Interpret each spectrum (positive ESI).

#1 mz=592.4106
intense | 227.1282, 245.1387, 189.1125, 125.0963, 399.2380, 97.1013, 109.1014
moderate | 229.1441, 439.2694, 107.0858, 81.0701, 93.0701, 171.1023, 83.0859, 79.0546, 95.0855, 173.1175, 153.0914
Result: Low-mass fragments fit 173.1175 C9H17O3+, 171.1023 C9H15O3+, 125.0963 C8H13O+, 109.1014 C8H13+, 107.0858 C8H11+, 97.1013 C7H13+, 95.0855 C7H11+, 93.0701 C7H9+, 83.0859 C6H11+, 81.0701 C6H9+, 79.0546 C6H7+. RT 289 s.

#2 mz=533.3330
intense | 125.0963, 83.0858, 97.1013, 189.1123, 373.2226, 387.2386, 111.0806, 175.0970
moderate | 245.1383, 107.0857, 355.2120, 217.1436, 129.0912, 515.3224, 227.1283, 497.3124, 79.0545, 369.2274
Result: Tentative composition C27H49O10+. RT 290 s.
Peaks:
m/z 79.0545 C6H7+
m/z 83.0858 C6H11+
m/z 97.1013 C7H13+
m/z 107.0857 C8H11+
m/z 111.0806 C7H11O+
m/z 125.0963 C8H13O+
m/z 129.0912 C7H13O2+
m/z 175.0970 C8H15O4+
m/z 189.1123 C9H17O4+
m/z 217.1436 C11H21O4+
m/z 227.1283 C12H19O4+
m/z 245.1383 C12H21O5+
m/z 355.2120 C19H31O6+
m/z 369.2274 C20H33O6+
m/z 373.2226 C19H33O7+
m/z 387.2386 C20H35O7+
m/z 497.3124 C27H45O8+ (loss of 2 H2O)
m/z 515.3224 C27H47O9+ (loss of H2O)

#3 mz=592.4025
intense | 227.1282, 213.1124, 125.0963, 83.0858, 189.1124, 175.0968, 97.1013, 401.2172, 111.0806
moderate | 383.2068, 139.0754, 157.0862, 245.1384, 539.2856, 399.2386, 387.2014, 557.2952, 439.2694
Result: Low-mass fragments fit 157.0862 C8H13O3+, 125.0963 C8H13O+, 111.0806 C7H11O+, 97.1013 C7H13+, 83.0858 C6H11+. RT 291 s.

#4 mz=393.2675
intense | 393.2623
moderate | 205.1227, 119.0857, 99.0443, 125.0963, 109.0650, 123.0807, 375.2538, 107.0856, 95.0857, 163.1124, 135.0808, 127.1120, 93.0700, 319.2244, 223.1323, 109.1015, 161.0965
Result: Tentative formulas, best first: C20H41O5S+ (score 0.90, explains 86%). Top candidate: [M+H]+ of C20H40O5S. If C20H41O5S+: main product ions: 205.1227 C13H17O2+, 163.1124 C11H15O+, 161.0965 C11H13O+, 135.0808 C9H11O+, 127.1120 C8H15O+, 125.0963 C8H13O+, 123.0807 C8H11O+, 119.0857 C9H11+, 109.1015 C8H13+, 109.0650 C7H9O+, 107.0856 C8H11+, 99.0443 C5H7O2+, 95.0857 C7H11+, 93.0700 C7H9+. RT 291 s.

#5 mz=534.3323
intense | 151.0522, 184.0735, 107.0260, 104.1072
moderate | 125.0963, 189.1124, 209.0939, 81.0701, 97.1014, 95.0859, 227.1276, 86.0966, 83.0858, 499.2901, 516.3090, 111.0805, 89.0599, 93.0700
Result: Low-mass fragments fit 125.0963 C8H13O+, 111.0805 C7H11O+, 104.1072 C5H14NO+, 97.1014 C7H13+, 95.0859 C7H11+, 93.0700 C7H9+, 89.0599 C4H9O2+, 86.0966 C5H12N+, 83.0858 C6H11+, 81.0701 C6H9+. Possible markers: 104.1072 (choline). RT 291 s.

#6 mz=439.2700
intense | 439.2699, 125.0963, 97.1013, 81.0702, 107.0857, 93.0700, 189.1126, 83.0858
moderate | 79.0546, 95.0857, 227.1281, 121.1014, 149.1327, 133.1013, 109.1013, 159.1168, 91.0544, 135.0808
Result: Tentative composition C24H39O7+. RT 293 s.
Peaks:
m/z 79.0546 C6H7+
m/z 81.0702 C6H9+
m/z 83.0858 C6H11+
m/z 91.0544 C7H7+
m/z 93.0700 C7H9+
m/z 95.0857 C7H11+
m/z 97.1013 C7H13+
m/z 107.0857 C8H11+
m/z 109.1013 C8H13+
m/z 121.1014 C9H13+
m/z 125.0963 C8H13O+
m/z 133.1013 C10H13+
m/z 135.0808 C9H11O+
m/z 149.1327 C11H17+
m/z 159.1168 C12H15+
m/z 189.1126 C9H17O4+
m/z 227.1281 C12H19O4+
m/z 439.2699 C24H39O7+ (precursor)

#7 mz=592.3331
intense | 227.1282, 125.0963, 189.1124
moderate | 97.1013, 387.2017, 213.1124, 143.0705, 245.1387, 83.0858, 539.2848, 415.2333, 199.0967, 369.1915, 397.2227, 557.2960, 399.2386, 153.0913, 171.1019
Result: Tentative composition C28H50NO12+. RT 293 s.
Peaks:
m/z 83.0858 C6H11+
m/z 97.1013 C7H13+
m/z 125.0963 C8H13O+
m/z 143.0705 C7H11O3+
m/z 153.0913 C9H13O2+
m/z 171.1019 C9H15O3+
m/z 189.1124 C9H17O4+
m/z 199.0967 C10H15O4+
m/z 213.1124 C11H17O4+
m/z 227.1282 C12H19O4+
m/z 245.1387 C12H21O5+
m/z 369.1915 C19H29O7+
m/z 387.2017 C19H31O8+
m/z 397.2227 C21H33O7+
m/z 399.2386 C21H35O7+
m/z 415.2333 C21H35O8+
m/z 539.2848 C28H43O10+ (loss of 2 H2O + NH3)
m/z 557.2960 C28H45O11+ (loss of H2O + NH3)

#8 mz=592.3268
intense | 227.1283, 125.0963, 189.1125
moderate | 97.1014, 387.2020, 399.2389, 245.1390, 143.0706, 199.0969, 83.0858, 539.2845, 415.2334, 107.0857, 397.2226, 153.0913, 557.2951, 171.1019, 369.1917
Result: Tentative formulas, best first: C28H51NO10P+ (score 0.56, explains 96%). Top candidate: [M+H]+ of C28H50NO10P. If C28H51NO10P+: fragments: 399.2389 C21H35O7+, 397.2226 C21H33O7+, 369.1917 C19H29O7+, 245.1390 C12H21O5+, 227.1283 C12H19O4+, 199.0969 C10H15O4+, 189.1125 C9H17O4+, 171.1019 C9H15O3+, 153.0913 C9H13O2+, 143.0706 C7H11O3+, 125.0963 C8H13O+, 107.0857 C8H11+, 97.1014 C7H13+, 83.0858 C6H11+. RT 294 s.

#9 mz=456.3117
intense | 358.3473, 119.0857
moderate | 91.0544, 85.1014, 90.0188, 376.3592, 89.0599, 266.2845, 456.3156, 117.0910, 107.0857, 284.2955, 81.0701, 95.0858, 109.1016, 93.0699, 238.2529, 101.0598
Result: Low-mass fragments fit 119.0857 C9H11+, 117.0910 C6H13O2+, 109.1016 C8H13+, 107.0857 C8H11+, 101.0598 C5H9O2+, 95.0858 C7H11+, 93.0699 C7H9+, 91.0544 C7H7+, 89.0599 C4H9O2+, 85.1014 C6H13+, 81.0701 C6H9+. Possible markers: 91.0544 (benzyl or tropylium), 89.0599 (polyethylene glycol unit). RT 297 s.

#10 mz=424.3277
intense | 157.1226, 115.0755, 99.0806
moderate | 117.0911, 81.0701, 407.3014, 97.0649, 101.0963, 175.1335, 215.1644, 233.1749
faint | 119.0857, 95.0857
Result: Tentatively C=CCOCC(C)OCC(C)OCC(C)OCC(C)OCC(C)OCC(C)O (C21H42O7, [M+NH4]+). Likely class: Organooxygen compounds. RT 297 s.
Peaks:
m/z 81.0701 C6H9+
m/z 97.0649 C6H9O+
m/z 99.0806 C6H11O+
m/z 101.0963 C6H13O+
m/z 115.0755 C6H11O2+
m/z 117.0911 C6H13O2+
m/z 119.0857 C9H11+
m/z 157.1226 C9H17O2+
m/z 175.1335 C9H19O3+
m/z 215.1644 C12H23O3+
m/z 233.1749 C12H25O4+
m/z 407.3014 C21H43O7+ (loss of NH3)
Structure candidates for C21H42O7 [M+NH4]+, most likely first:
C=CCOCC(C)OCC(C)OCC(C)OCC(C)OCC(C)OCC(C)O 0.63
other 0.37

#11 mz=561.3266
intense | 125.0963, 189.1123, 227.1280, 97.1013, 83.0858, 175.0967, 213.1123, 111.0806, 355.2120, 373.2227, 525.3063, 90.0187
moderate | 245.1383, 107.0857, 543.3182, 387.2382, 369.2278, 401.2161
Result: Tentative composition C28H49O11+. RT 297 s.
Peaks:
m/z 83.0858 C6H11+
m/z 97.1013 C7H13+
m/z 107.0857 C8H11+
m/z 111.0806 C7H11O+
m/z 125.0963 C8H13O+
m/z 175.0967 C8H15O4+
m/z 189.1123 C9H17O4+
m/z 213.1123 C11H17O4+
m/z 227.1280 C12H19O4+
m/z 245.1383 C12H21O5+
m/z 355.2120 C19H31O6+
m/z 369.2278 C20H33O6+
m/z 373.2227 C19H33O7+
m/z 387.2382 C20H35O7+
m/z 401.2161 C20H33O8+
m/z 525.3063 C28H45O9+ (loss of 2 H2O)
m/z 543.3182 C28H47O10+ (loss of H2O)

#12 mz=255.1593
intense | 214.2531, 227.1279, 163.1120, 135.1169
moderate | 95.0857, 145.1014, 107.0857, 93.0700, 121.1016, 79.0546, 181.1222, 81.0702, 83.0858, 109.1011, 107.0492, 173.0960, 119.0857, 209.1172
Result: Ion C14H23O4+, likely [M+H]+ of C14H22O4; structure open. RT 298 s.
Peaks:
m/z 79.0546 C6H7+
m/z 81.0702 C6H9+
m/z 83.0858 C6H11+
m/z 93.0700 C7H9+
m/z 95.0857 C7H11+
m/z 107.0492 C7H7O+
m/z 107.0857 C8H11+
m/z 109.1011 C8H13+
m/z 119.0857 C9H11+
m/z 121.1016 C9H13+
m/z 135.1169 C10H15+
m/z 145.1014 C11H13+
m/z 163.1120 C11H15O+ (loss of C3H8O3)
m/z 173.0960 C12H13O+ (loss of C2H10O3)
m/z 181.1222 C11H17O2+ (loss of C3H6O2)
m/z 209.1172 C12H17O3+ (loss of C2H6O)
m/z 227.1279 C12H19O4+ (loss of C2H4)

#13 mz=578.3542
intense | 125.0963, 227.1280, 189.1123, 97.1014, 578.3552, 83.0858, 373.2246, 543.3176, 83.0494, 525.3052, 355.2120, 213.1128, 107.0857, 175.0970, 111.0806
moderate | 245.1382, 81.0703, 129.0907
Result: Tentative composition C28H52NO11+. RT 298 s.
Peaks:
m/z 81.0703 C6H9+
m/z 83.0494 C5H7O+
m/z 83.0858 C6H11+
m/z 97.1014 C7H13+
m/z 107.0857 C8H11+
m/z 111.0806 C7H11O+
m/z 125.0963 C8H13O+
m/z 129.0907 C7H13O2+
m/z 175.0970 C8H15O4+
m/z 189.1123 C9H17O4+
m/z 213.1128 C11H17O4+
m/z 227.1280 C12H19O4+
m/z 245.1382 C12H21O5+
m/z 355.2120 C19H31O6+
m/z 525.3052 C28H45O9+ (loss of 2 H2O + NH3)
m/z 543.3176 C28H47O10+ (loss of H2O + NH3)
m/z 578.3552 C28H52NO11+ (precursor)

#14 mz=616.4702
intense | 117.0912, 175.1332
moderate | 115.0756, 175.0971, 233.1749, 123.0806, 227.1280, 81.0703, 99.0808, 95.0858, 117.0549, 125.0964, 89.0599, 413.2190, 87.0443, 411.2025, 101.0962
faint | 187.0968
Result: Low-mass fragments fit 125.0964 C8H13O+, 123.0806 C8H11O+, 117.0912 C6H13O2+, 117.0549 C5H9O3+, 115.0756 C6H11O2+, 101.0962 C6H13O+, 99.0808 C6H11O+, 95.0858 C7H11+, 89.0599 C4H9O2+, 87.0443 C4H7O2+, 81.0703 C6H9+. Tentative formulas, best first: C34H67NO6P+ (score 0.47, explains 90%). RT 299 s.

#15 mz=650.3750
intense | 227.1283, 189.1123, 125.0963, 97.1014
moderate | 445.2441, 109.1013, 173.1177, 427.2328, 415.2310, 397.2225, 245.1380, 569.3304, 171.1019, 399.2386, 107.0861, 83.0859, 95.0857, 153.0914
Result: Tentative composition C31H56NO13+. RT 300 s.
Peaks:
m/z 83.0859 C6H11+
m/z 95.0857 C7H11+
m/z 97.1014 C7H13+
m/z 107.0861 C8H11+
m/z 109.1013 C8H13+
m/z 125.0963 C8H13O+
m/z 153.0914 C9H13O2+
m/z 171.1019 C9H15O3+
m/z 173.1177 C9H17O3+
m/z 189.1123 C9H17O4+
m/z 227.1283 C12H19O4+
m/z 245.1380 C12H21O5+
m/z 397.2225 C21H33O7+
m/z 399.2386 C21H35O7+
m/z 427.2328 C22H35O8+
m/z 445.2441 C22H37O9+
m/z 569.3304 C30H49O10+ (loss of CH7NO3)

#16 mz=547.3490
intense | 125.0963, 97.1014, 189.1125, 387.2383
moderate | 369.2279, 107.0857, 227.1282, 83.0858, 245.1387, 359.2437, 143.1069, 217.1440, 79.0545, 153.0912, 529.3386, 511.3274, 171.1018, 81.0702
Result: Ion C28H51O10+, likely [M+H]+ of C28H50O10; structure open. RT 301 s.
Peaks:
m/z 79.0545 C6H7+
m/z 81.0702 C6H9+
m/z 83.0858 C6H11+
m/z 97.1014 C7H13+
m/z 107.0857 C8H11+
m/z 125.0963 C8H13O+
m/z 143.1069 C8H15O2+
m/z 153.0912 C9H13O2+
m/z 171.1018 C9H15O3+
m/z 189.1125 C9H17O4+
m/z 217.1440 C11H21O4+
m/z 227.1282 C12H19O4+
m/z 245.1387 C12H21O5+
m/z 359.2437 C19H35O6+
m/z 369.2279 C20H33O6+
m/z 387.2383 C20H35O7+
m/z 511.3274 C28H47O8+ (loss of 2 H2O)
m/z 529.3386 C28H49O9+ (loss of H2O)

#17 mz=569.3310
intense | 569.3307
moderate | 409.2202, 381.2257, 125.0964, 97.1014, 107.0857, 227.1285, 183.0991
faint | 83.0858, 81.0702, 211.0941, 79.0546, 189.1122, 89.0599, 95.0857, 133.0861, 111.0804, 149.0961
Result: Tentative composition C28H50NaO10+. RT 302 s.
Peaks:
m/z 79.0546 C6H7+
m/z 81.0702 C6H9+
m/z 83.0858 C6H11+
m/z 89.0599 C4H9O2+
m/z 95.0857 C7H11+
m/z 97.1014 C7H13+
m/z 107.0857 C8H11+
m/z 111.0804 C7H11O+
m/z 125.0964 C8H13O+
m/z 133.0861 C6H13O3+
m/z 149.0961 C10H13O+
m/z 183.0991 C8H16NaO3+
m/z 189.1122 C9H17O4+
m/z 211.0941 C9H16NaO4+
m/z 227.1285 C12H19O4+
m/z 381.2257 C19H34NaO6+
m/z 409.2202 C20H34NaO7+
m/z 569.3307 C28H50NaO10+ (precursor)

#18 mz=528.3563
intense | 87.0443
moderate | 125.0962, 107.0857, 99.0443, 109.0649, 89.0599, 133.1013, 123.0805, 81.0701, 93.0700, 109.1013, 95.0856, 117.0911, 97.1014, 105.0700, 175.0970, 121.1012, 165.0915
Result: Tentative composition C28H50NO8+. This scan alone may not settle the call. RT 302 s.
Peaks:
m/z 81.0701 C6H9+
m/z 87.0443 C4H7O2+
m/z 93.0700 C7H9+
m/z 95.0856 C7H11+
m/z 97.1014 C7H13+
m/z 99.0443 C5H7O2+
m/z 105.0700 C8H9+
m/z 107.0857 C8H11+
m/z 109.0649 C7H9O+
m/z 109.1013 C8H13+
m/z 117.0911 C6H13O2+
m/z 121.1012 C9H13+
m/z 123.0805 C8H11O+
m/z 125.0962 C8H13O+
m/z 133.1013 C10H13+
m/z 165.0915 C10H13O2+
m/z 175.0970 C8H15O4+

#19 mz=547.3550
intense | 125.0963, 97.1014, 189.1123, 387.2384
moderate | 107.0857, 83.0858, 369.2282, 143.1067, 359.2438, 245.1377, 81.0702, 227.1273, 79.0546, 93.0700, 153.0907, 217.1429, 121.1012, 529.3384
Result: Low-mass fragments fit 143.1067 C8H15O2+, 125.0963 C8H13O+, 121.1012 C9H13+, 107.0857 C8H11+, 97.1014 C7H13+, 93.0700 C7H9+, 83.0858 C6H11+, 81.0702 C6H9+, 79.0546 C6H7+. RT 303 s.

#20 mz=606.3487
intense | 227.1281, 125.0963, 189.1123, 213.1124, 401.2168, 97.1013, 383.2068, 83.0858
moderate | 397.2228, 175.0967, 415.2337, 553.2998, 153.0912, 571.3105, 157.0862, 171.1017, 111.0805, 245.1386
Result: Tentative composition C29H52NO12+. RT 303 s.
Peaks:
m/z 83.0858 C6H11+
m/z 97.1013 C7H13+
m/z 111.0805 C7H11O+
m/z 125.0963 C8H13O+
m/z 153.0912 C9H13O2+
m/z 157.0862 C8H13O3+
m/z 171.1017 C9H15O3+
m/z 175.0967 C8H15O4+
m/z 189.1123 C9H17O4+
m/z 213.1124 C11H17O4+
m/z 227.1281 C12H19O4+
m/z 245.1386 C12H21O5+
m/z 383.2068 C20H31O7+
m/z 397.2228 C21H33O7+
m/z 401.2168 C20H33O8+
m/z 415.2337 C21H35O8+
m/z 553.2998 C29H45O10+ (loss of 2 H2O + NH3)
m/z 571.3105 C29H47O11+ (loss of H2O + NH3)

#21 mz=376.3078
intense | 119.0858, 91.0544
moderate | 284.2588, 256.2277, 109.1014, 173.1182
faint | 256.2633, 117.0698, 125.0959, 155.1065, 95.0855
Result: Tentative composition C20H42NO5+. RT 304 s.
Peaks:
m/z 91.0544 C7H7+
m/z 109.1014 C8H13+
m/z 117.0698 C9H9+
m/z 119.0858 C9H11+
m/z 173.1182 C9H17O3+
m/z 256.2277 C15H30NO2+
m/z 256.2633 C16H34NO+
m/z 284.2588 C17H34NO2+ (loss of C3H8O3)

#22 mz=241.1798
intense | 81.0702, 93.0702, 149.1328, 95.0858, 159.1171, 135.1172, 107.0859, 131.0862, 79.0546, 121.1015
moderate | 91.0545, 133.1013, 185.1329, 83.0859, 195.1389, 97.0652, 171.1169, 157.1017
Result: Tentatively the lipid FA 12:2;O ethyl ester (C14H24O3, [M+H]+). RT 307 s.
Peaks:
m/z 79.0546 C6H7+
m/z 81.0702 C6H9+
m/z 83.0859 C6H11+
m/z 91.0545 C7H7+
m/z 93.0702 C7H9+
m/z 95.0858 C7H11+
m/z 97.0652 C6H9O+
m/z 107.0859 C8H11+
m/z 121.1015 C9H13+
m/z 131.0862 C10H11+
m/z 135.1172 C10H15+
m/z 149.1328 C11H17+ (loss of C3H8O3)
m/z 157.1017 C12H13+ (loss of C2H12O3)
m/z 159.1171 C12H15+ (loss of C2H10O3)
m/z 171.1169 C13H15+ (loss of CH10O3)
m/z 195.1389 C12H19O2+ (loss of C2H6O)

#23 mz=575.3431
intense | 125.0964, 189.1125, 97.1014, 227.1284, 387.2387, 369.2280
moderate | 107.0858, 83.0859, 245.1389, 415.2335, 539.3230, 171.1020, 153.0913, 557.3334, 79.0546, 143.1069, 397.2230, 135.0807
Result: Tentative composition C29H51O11+. RT 308 s.
Peaks:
m/z 79.0546 C6H7+
m/z 83.0859 C6H11+
m/z 97.1014 C7H13+
m/z 107.0858 C8H11+
m/z 125.0964 C8H13O+
m/z 135.0807 C9H11O+
m/z 143.1069 C8H15O2+
m/z 153.0913 C9H13O2+
m/z 171.1020 C9H15O3+
m/z 189.1125 C9H17O4+
m/z 227.1284 C12H19O4+
m/z 245.1389 C12H21O5+
m/z 369.2280 C20H33O6+
m/z 387.2387 C20H35O7+
m/z 397.2230 C21H33O7+
m/z 415.2335 C21H35O8+
m/z 539.3230 C29H47O9+ (loss of 2 H2O)
m/z 557.3334 C29H49O10+ (loss of H2O)

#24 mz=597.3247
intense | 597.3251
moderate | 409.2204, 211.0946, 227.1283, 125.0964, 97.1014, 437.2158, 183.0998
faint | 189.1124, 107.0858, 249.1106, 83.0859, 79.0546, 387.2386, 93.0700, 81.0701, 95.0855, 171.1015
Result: Tentative composition C29H50NaO11+. RT 308 s.
Peaks:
m/z 79.0546 C6H7+
m/z 81.0701 C6H9+
m/z 83.0859 C6H11+
m/z 93.0700 C7H9+
m/z 95.0855 C7H11+
m/z 97.1014 C7H13+
m/z 107.0858 C8H11+
m/z 125.0964 C8H13O+
m/z 171.1015 C9H15O3+
m/z 183.0998 C8H16NaO3+
m/z 189.1124 C9H17O4+
m/z 211.0946 C9H16NaO4+
m/z 227.1283 C12H19O4+
m/z 249.1106 C12H18NaO4+
m/z 387.2386 C20H35O7+
m/z 409.2204 C20H34NaO7+
m/z 437.2158 C21H34NaO8+
m/z 597.3251 C29H50NaO11+ (precursor)

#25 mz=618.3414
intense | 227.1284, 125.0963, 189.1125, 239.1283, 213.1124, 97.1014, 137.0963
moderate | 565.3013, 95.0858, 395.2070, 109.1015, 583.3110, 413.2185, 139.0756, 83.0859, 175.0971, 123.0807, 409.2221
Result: Tentative formulas, best first: C30H53NO10P+ (score 0.60, explains 95%). Top candidate: [M+H]+ of C30H52NO10P. If C30H53NO10P+: main product ions: 409.2221 C22H33O7+, 395.2070 C21H31O7+, 239.1283 C13H19O4+, 227.1284 C12H19O4+, 213.1124 C11H17O4+, 189.1125 C9H17O4+, 175.0971 C8H15O4+, 139.0756 C8H11O2+, 137.0963 C9H13O+, 125.0963 C8H13O+, 123.0807 C8H11O+, 109.1015 C8H13+, 97.1014 C7H13+, 95.0858 C7H11+, 83.0859 C6H11+. RT 308 s.

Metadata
Species named by the depositors: Homo sapiens
Instrument: Q Exactive
Study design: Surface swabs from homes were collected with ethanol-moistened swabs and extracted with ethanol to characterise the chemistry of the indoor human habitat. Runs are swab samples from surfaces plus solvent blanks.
Extract: ethanol
Material: surface swab
Setting: house
Project: Homechem LCMS data
Tags: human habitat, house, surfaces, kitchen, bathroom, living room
